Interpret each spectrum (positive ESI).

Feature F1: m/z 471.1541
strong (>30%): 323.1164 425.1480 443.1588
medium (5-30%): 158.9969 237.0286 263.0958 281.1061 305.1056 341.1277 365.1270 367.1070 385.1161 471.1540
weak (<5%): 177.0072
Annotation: Losses from the precursor: CO to 443.1588, CH2O2 to 425.1480. Ranked ion formulas (unconfirmed): C18H33O10P2+ 0.30; C23H29NaO7P+ 0.15; C19H27N4O8S+ 0.11. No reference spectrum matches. Eluted at 3.9 min.

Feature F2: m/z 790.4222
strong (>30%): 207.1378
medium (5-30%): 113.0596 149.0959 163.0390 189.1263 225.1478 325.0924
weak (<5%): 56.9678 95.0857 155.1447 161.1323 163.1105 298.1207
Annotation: Best ion formula, uncertain: C38H64NO16+. Eluted at 4.0 min.
Assigned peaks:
- 325.0924 C15H17O8+
- 225.1478 C13H21O3+
- 207.1378 C13H19O2+
- 163.0390 C9H7O3+
- 161.1323 C12H17+
- 149.0959 C10H13O+
- 113.0596 C6H9O2+
- 95.0857 C7H11+

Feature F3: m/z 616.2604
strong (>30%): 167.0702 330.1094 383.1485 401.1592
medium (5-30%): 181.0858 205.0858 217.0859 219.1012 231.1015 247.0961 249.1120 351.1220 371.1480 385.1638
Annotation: Ion C28H42NO14+, likely [M+NH4]+ of C28H38O14; structure open. Class: Lignan glycosides. Eluted at 4.0 min.
Assigned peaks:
- 330.1094 C18H18O6+•
- 249.1120 C14H17O4+
- 247.0961 C14H15O4+
- 231.1015 C14H15O3+
- 219.1012 C13H15O3+
- 217.0859 C13H13O3+
- 205.0858 C12H13O3+
- 181.0858 C10H13O3+
- 167.0702 C9H11O3+

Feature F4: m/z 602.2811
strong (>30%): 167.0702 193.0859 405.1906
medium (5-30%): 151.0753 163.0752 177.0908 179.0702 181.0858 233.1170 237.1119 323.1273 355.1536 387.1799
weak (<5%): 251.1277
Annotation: [M+NH4]+ of C28H40O13; a weak lead is COc1cc(CC(CO)C(COC2OC(CO)C(O)C(O)C2O)Cc2cc(OC)c(O)c(OC)c2)cc(OC)c1O or something close to it. Class: Lignan glycosides. Eluted at 4.2 min.
Assigned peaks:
- 405.1906 C22H29O7+
- 323.1273 C20H19O4+
- 237.1119 C13H17O4+
- 233.1170 C14H17O3+
- 193.0859 C11H13O3+
- 181.0858 C10H13O3+
- 179.0702 C10H11O3+
- 177.0908 C11H13O2+
- 167.0702 C9H11O3+
- 163.0752 C10H11O2+
- 151.0753 C9H11O2+
Possible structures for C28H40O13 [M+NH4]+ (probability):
- COc1cc(CC(CO)C(COC2OC(CO)C(O)C(O)C2O)Cc2cc(OC)c(O)c(OC)c2)cc(OC)c1O: 23%
- COCC(Cc1cc(OC)c(O)c(OC)c1)C(COC1OC(CO)C(O)C(O)C1O)Cc1cc(O)c(O)c(OC)c1: 4%
- COc1cc(CC(CO)C(CO)Cc2cc(OC)c(OC3OC(CO)C(O)C(O)C3O)c(OC)c2)cc(OC)c1O: 3%
- something else: 70%

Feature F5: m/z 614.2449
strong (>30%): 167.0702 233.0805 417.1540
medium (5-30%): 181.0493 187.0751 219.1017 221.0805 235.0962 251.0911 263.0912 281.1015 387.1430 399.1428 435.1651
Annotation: [M+NH4]+ of C28H36O14; a weak lead is COc1cc(C(=O)C2COC(c3cc(OC)c(OC4OC(CO)C(O)C(O)C4O)c(OC)c3)C2CO)cc(OC)c1O or something close to it. Class: Lignan glycosides. Eluted at 4.3 min.
Assigned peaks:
- 435.1651 C22H27O9+
- 417.1540 C22H25O8+
- 387.1430 C21H23O7+
- 281.1015 C14H17O6+
- 263.0912 C14H15O5+
- 251.0911 C13H15O5+
- 235.0962 C13H15O4+
- 233.0805 C13H13O4+
- 221.0805 C12H13O4+
- 219.1017 C13H15O3+
- 187.0751 C12H11O2+
- 181.0493 C9H9O4+
- 167.0702 C9H11O3+

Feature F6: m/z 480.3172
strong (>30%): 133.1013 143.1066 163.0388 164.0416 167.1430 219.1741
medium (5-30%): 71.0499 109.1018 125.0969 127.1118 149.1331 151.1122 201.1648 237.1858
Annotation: Ion C23H46NO9+, likely [M+NH4]+ of C23H42O9; structure open. Eluted at 4.3 min.
Assigned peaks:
- 237.1858 C15H25O2+
- 219.1741 C15H23O+
- 167.1430 C11H19O+
- 163.0388 C9H7O3+
- 151.1122 C10H15O+
- 149.1331 C11H17+
- 143.1066 C8H15O2+
- 133.1013 C10H13+
- 127.1118 C8H15O+
- 125.0969 C8H13O+
- 109.1018 C8H13+
- 71.0499 C4H7O+

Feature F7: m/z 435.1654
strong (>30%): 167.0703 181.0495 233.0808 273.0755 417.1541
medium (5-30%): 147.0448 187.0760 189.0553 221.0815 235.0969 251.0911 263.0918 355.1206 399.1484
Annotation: [M+H]+ of C22H26O9; a weak lead is Ciwujiatone, COc1cc(C(=O)C2COC(c3cc(OC)c(O)c(OC)c3)C2CO)cc(OC)c1O or something close to it. Class: Furanoid lignans. Eluted at 4.3 min.
Assigned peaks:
- 417.1541 C22H25O8+ loss of H2O
- 273.0755 C15H13O5+
- 263.0918 C14H15O5+
- 251.0911 C13H15O5+
- 235.0969 C13H15O4+
- 233.0808 C13H13O4+
- 221.0815 C12H13O4+
- 189.0553 C11H9O3+
- 187.0760 C12H11O2+
- 181.0495 C9H9O4+
- 167.0703 C9H11O3+
- 147.0448 C9H7O2+
Possible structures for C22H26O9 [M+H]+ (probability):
- Ciwujiatone, COc1cc(C(=O)C2COC(c3cc(OC)c(O)c(OC)c3)C2CO)cc(OC)c1O: 42%
- COc1cc(C2OCC3C2COC3(O)c2cc(OC)c(O)c(OC)c2)cc(OC)c1O (in silico): 3%
- something else: 55%

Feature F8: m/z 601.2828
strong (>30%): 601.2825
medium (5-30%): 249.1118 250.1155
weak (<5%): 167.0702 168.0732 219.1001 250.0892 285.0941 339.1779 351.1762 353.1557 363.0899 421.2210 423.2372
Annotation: Best ion formula, uncertain: C27H46NaO13+. Eluted at 4.4 min.
Assigned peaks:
- 601.2825 precursor
- 423.2372 C23H35O7+
- 421.2210 C21H34NaO7+
- 363.0899 C12H20NaO11+
- 353.1557 C16H26NaO7+
- 339.1779 C16H28NaO6+
- 285.0941 C11H18NaO7+
- 249.1118 C14H17O4+
- 167.0702 C9H11O3+

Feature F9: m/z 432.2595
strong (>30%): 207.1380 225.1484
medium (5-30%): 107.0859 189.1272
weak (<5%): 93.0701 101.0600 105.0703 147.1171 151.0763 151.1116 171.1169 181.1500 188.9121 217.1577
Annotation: Best ion formula, uncertain: C21H38NO8+. Eluted at 4.5 min.
Assigned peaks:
- 225.1484 C13H21O3+
- 207.1380 C13H19O2+
- 189.1272 C13H17O+
- 107.0859 C8H11+

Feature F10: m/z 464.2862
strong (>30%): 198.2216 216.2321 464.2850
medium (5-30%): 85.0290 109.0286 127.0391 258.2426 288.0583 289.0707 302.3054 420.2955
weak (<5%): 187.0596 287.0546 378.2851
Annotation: Losses from the precursor: CO2 to 420.2955. Ranked ion formulas (unconfirmed): C22H42NO9+ 0.59; C23H46NO4S2+ 0.09. Assuming C22H42NO9+: assigned ions: 420.2955 C21H42NO7+, 378.2851 C19H40NO6+, 302.3054 C18H40NO2+, 258.2426 C15H32NO2+, 216.2321 C13H30NO+, 198.2216 C13H28N+, 127.0391 C6H7O3+, 109.0286 C6H5O2+, 85.0290 C4H5O2+. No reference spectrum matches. Eluted at 4.6 min.

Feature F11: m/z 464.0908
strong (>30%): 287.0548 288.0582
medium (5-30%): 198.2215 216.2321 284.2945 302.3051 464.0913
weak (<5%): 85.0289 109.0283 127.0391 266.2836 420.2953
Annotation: Losses from the precursor: C6H8O6 to 288.0582. Ranked ion formulas (unconfirmed): C23H18N3O6S+ 0.21. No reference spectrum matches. Eluted at 4.6 min.

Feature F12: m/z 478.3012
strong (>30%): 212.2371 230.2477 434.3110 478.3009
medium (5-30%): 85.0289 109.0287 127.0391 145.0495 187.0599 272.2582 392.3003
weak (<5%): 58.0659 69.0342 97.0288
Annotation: Best ion formula, uncertain: C23H44NO9+. A better scan would help confirm this. Eluted at 4.6 min.
Assigned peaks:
- 478.3009 precursor
- 434.3110 C22H44NO7+ loss of CO2
- 392.3003 C20H42NO6+ loss of C3H2O3
- 272.2582 C16H34NO2+
- 230.2477 C14H32NO+
- 212.2371 C14H30N+
- 187.0599 C8H11O5+
- 145.0495 C6H9O4+
- 127.0391 C6H7O3+
- 109.0287 C6H5O2+
- 97.0288 C5H5O2+
- 85.0289 C4H5O2+
- 69.0342 C4H5O+

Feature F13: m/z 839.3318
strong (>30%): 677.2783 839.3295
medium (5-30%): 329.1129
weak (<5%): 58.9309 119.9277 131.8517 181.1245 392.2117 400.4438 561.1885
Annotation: Ion C41H51N4O15+, likely [M+H]+ of C41H50N4O15; structure open. A better scan would help confirm this. Eluted at 4.8 min.
Assigned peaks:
- 839.3295 precursor
- 677.2783 C34H45O14+
- 561.1885 C30H29N2O9+
- 392.2117 C27H26N3+
- 329.1129 C17H17N2O5+

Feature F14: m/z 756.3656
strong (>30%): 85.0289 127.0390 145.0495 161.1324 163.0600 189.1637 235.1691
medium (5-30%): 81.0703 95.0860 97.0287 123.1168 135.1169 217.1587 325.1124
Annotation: Fragments with one fitting formula: 161.1324 C12H17+, 145.0495 C6H9O4+, 135.1169 C10H15+, 127.0390 C6H7O3+, 123.1168 C9H15+, 97.0287 C5H5O2+, 95.0860 C7H11+, 85.0289 C4H5O2+, 81.0703 C6H9+. No formula scored well. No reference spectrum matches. Eluted at 4.8 min.

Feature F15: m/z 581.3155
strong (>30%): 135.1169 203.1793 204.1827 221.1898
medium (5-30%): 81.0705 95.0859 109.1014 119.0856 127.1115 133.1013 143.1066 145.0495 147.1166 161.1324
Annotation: Ion C27H49O13+, likely [M+H]+ of C27H48O13; structure open. Eluted at 4.8 min.
Assigned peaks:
- 221.1898 C15H25O+
- 203.1793 C15H23+
- 161.1324 C12H17+
- 147.1166 C11H15+
- 145.0495 C6H9O4+
- 143.1066 C8H15O2+
- 135.1169 C10H15+
- 133.1013 C10H13+
- 127.1115 C8H15O+
- 119.0856 C9H11+
- 109.1014 C8H13+
- 95.0859 C7H11+
- 81.0705 C6H9+

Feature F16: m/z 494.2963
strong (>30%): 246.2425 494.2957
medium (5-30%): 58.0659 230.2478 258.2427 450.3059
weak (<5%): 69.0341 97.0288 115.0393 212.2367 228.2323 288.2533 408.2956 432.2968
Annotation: Best ion formula, uncertain: C23H44NO10+. Another ion of the same compound would help confirm this. Eluted at 4.9 min.
Assigned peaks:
- 494.2957 precursor
- 450.3059 C22H44NO8+ loss of CO2
- 258.2427 C15H32NO2+
- 246.2425 C14H32NO2+
- 230.2478 C14H32NO+
- 58.0659 C3H8N+

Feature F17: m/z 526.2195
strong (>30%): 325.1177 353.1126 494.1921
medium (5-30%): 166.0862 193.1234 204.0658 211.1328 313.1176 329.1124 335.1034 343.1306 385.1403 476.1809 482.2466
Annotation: Best ion formula, uncertain: C27H32N3O8+. Eluted at 4.9 min.
Assigned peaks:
- 494.1921 C26H28N3O7+ loss of CH4O
- 476.1809 C26H26N3O6+ loss of CH6O2
- 385.1403 C20H21N2O6+
- 353.1126 C19H17N2O5+
- 343.1306 C21H17N3O2+•
- 335.1034 C19H15N2O4+
- 329.1124 C17H17N2O5+
- 325.1177 C18H17N2O4+
- 313.1176 C17H17N2O4+
- 211.1328 C12H19O3+
- 204.0658 C11H10NO3+
- 166.0862 C9H12NO2+

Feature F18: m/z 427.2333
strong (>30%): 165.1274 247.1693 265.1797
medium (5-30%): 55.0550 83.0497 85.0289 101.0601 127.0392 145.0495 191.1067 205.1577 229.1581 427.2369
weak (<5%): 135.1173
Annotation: Ion C22H35O8+, likely [M+H]+ of C22H34O8; structure open. Eluted at 4.9 min.
Assigned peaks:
- 427.2369 precursor
- 265.1797 C16H25O3+
- 247.1693 C16H23O2+
- 229.1581 C16H21O+
- 205.1577 C14H21O+
- 191.1067 C12H15O2+
- 165.1274 C11H17O+
- 145.0495 C6H9O4+
- 135.1173 C10H15+
- 127.0392 C6H7O3+
- 101.0601 C5H9O2+
- 85.0289 C4H5O2+
- 83.0497 C5H7O+
- 55.0550 C4H7+

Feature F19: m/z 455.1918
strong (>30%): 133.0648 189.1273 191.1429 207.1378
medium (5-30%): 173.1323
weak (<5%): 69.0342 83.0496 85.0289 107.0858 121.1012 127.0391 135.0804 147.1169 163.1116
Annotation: Best ion formula, uncertain: C22H31O10+. Eluted at 5.0 min.
Assigned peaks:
- 207.1378 C13H19O2+
- 191.1429 C13H19O+
- 189.1273 C13H17O+
- 173.1323 C13H17+
- 133.0648 C9H9O+
- 127.0391 C6H7O3+

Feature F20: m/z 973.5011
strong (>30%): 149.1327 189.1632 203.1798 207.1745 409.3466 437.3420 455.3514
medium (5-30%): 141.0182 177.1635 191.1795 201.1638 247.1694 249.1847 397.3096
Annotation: [M+H]+ of C48H76O20; a weak lead is CC1(C)CCC2(C(=O)OC3OC(CO)C(O)C(O)C3O)CCC3(C)C(=CCC4C5(C)CCC(OC6OC(CO)C(O)C(OC7OC(C(=O)O)C(O)C(O)C7O)C6O)C(C)(CO)C5CCC43C)C2C1 or something close to it. Class: Prenol lipids. Eluted at 5.0 min.
Assigned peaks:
- 455.3514 C30H47O3+
- 437.3420 C30H45O2+
- 409.3466 C29H45O+
- 397.3096 C27H41O2+
- 249.1847 C16H25O2+
- 247.1694 C16H23O2+
- 207.1745 C14H23O+
- 203.1798 C15H23+
- 201.1638 C15H21+
- 191.1795 C14H23+
- 189.1632 C14H21+
- 177.1635 C13H21+
- 149.1327 C11H17+
- 141.0182 C6H5O4+

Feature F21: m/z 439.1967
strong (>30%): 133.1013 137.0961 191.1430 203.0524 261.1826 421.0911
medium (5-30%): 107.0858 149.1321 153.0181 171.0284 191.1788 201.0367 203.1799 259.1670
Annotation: The ion is C22H31O9+. A better scan would help confirm this. Eluted at 5.0 min.
Assigned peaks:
- 203.1799 C15H23+
- 191.1788 C14H23+
- 191.1430 C13H19O+
- 171.0284 C7H7O5+
- 153.0181 C7H5O4+
- 149.1321 C11H17+
- 137.0961 C9H13O+
- 133.1013 C10H13+
- 107.0858 C8H11+

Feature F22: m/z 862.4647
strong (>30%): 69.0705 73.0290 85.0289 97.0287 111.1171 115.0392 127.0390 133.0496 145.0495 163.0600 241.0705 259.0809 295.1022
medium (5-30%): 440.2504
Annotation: Best ion formula, uncertain: C38H72NO20+. Eluted at 5.1 min.
Assigned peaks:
- 440.2504 C19H38NO10+
- 295.1022 C11H19O9+
- 259.0809 C11H15O7+
- 241.0705 C11H13O6+
- 163.0600 C6H11O5+
- 145.0495 C6H9O4+
- 133.0496 C5H9O4+
- 127.0390 C6H7O3+
- 115.0392 C5H7O3+
- 111.1171 C8H15+
- 97.0287 C5H5O2+
- 85.0289 C4H5O2+
- 73.0290 C3H5O2+
- 69.0705 C5H9+

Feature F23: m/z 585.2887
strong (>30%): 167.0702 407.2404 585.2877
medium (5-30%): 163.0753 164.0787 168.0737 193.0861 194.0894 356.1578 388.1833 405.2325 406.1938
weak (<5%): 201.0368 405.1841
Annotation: Ion C27H46NaO12+, likely [M+Na]+ of C27H46O12; structure open. A better scan would help confirm this. Eluted at 5.1 min.
Assigned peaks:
- 585.2877 precursor
- 407.2404 C21H36NaO6+
- 201.0368 C6H10NaO6+
- 193.0861 C11H13O3+
- 167.0702 C9H11O3+
- 163.0753 C10H11O2+

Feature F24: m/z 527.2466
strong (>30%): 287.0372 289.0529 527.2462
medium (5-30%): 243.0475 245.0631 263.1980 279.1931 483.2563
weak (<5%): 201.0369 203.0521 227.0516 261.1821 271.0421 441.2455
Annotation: Ion C24H40NaO11+, likely [M+Na]+ of C24H40O11; structure open. Eluted at 5.1 min.
Assigned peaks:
- 527.2462 precursor
- 483.2563 C23H40NaO9+ loss of CO2
- 289.0529 C9H14NaO9+
- 287.0372 C9H12NaO9+
- 279.1931 C15H28NaO3+
- 263.1980 C15H28NaO2+
- 261.1821 C15H26NaO2+
- 245.0631 C8H14NaO7+
- 243.0475 C8H12NaO7+

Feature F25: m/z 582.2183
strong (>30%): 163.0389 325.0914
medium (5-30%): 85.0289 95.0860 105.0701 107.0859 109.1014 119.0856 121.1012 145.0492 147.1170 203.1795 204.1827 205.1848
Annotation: Best ion formula, uncertain: C27H36NO13+. Eluted at 5.1 min.
Assigned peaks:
- 325.0914 C15H17O8+
- 203.1795 C15H23+
- 163.0389 C9H7O3+
- 147.1170 C11H15+
- 145.0492 C6H9O4+
- 121.1012 C9H13+
- 119.0856 C9H11+
- 109.1014 C8H13+
- 107.0859 C8H11+
- 105.0701 C8H9+
- 95.0860 C7H11+
- 85.0289 C4H5O2+

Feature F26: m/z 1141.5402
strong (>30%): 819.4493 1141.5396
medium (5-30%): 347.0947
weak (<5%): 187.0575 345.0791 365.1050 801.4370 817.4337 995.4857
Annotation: Ion C54H86NaO24+, likely [M+Na]+ of C54H86O24; structure open. Class: Prenol lipids. Eluted at 5.2 min.
Assigned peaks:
- 1141.5396 precursor
- 347.0947 C12H20NaO10+
- 345.0791 C12H18NaO10+
- 187.0575 C6H12NaO5+
Possible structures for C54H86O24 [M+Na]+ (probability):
- CC1OC(OC2C(OC3CCC4(C)C(CCC5(C)C4CC=C4C6CC(C)(C)CCC6(C(=O)OC6OC(COC7OC(CO)C(O)C(O)C7O)C(O)C(O)C6O)CCC45C)C3(C)CO)OC(C(=O)O)C(O)C2O)C(O)C(O)C1O: 30%
- something else: 70%

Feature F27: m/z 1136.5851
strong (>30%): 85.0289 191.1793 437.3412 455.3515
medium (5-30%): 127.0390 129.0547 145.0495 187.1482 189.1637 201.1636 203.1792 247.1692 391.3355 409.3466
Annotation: [M+NH4]+ of C54H86O24; a weak lead is Lablaboside B, CC1OC(OC2C(OC3C(OC4CCC5(C)C(CCC6(C)C5CC=C5C7CC(C)(C)CCC7(C(=O)OC7OC(CO)C(O)C(O)C7O)CCC56C)C4(C)CO)OC(C(=O)O)C(O)C3O)OC(CO)C(O)C2O)C(O)C(O)C1O or something close to it. Class: Prenol lipids. Eluted at 5.2 min.
Assigned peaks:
- 455.3515 C30H47O3+
- 437.3412 C30H45O2+
- 409.3466 C29H45O+
- 391.3355 C29H43+
- 247.1692 C16H23O2+
- 203.1792 C15H23+
- 201.1636 C15H21+
- 191.1793 C14H23+
- 189.1637 C14H21+
- 187.1482 C14H19+
- 145.0495 C6H9O4+
- 129.0547 C6H9O3+
- 127.0390 C6H7O3+
- 85.0289 C4H5O2+

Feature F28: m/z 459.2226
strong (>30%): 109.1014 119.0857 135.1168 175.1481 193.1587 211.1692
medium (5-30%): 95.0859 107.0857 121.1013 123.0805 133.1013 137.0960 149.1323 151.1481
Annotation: [M+H]+ of C22H34O10; a weak lead is CC1=CC(=O)CC(C)(C)C1CCC(C)OC1OC(COC(=O)CC(=O)O)C(O)C(O)C1O or something close to it. Class: Fatty Acyls. Eluted at 5.2 min.
Assigned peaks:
- 211.1692 C13H23O2+
- 193.1587 C13H21O+
- 175.1481 C13H19+
- 151.1481 C11H19+
- 149.1323 C11H17+
- 137.0960 C9H13O+
- 135.1168 C10H15+
- 133.1013 C10H13+
- 123.0805 C8H11O+
- 121.1013 C9H13+
- 119.0857 C9H11+
- 109.1014 C8H13+
- 107.0857 C8H11+
- 95.0859 C7H11+
Possible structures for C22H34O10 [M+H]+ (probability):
- CC1=CC(=O)CC(C)(C)C1CCC(C)OC1OC(COC(=O)CC(=O)O)C(O)C(O)C1O: 70%
- something else: 30%

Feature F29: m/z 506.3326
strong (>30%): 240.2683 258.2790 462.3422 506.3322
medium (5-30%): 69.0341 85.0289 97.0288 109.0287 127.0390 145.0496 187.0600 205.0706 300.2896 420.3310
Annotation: Best ion formula, uncertain: C25H48NO9+. Eluted at 5.2 min.
Assigned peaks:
- 506.3322 precursor
- 462.3422 C24H48NO7+ loss of CO2
- 420.3310 C22H46NO6+ loss of C3H2O3
- 300.2896 C18H38NO2+
- 258.2790 C16H36NO+
- 240.2683 C16H34N+
- 205.0706 C8H13O6+
- 187.0600 C8H11O5+
- 145.0496 C6H9O4+
- 127.0390 C6H7O3+
- 109.0287 C6H5O2+
- 97.0288 C5H5O2+
- 85.0289 C4H5O2+
- 69.0341 C4H5O+

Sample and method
Organism: Nematanthus
Acquired on: Orbitrap Fusion
Material: leaf
Setting: botanical garden, adult live plants
Project: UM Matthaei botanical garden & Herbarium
Keywords: Plant peptides
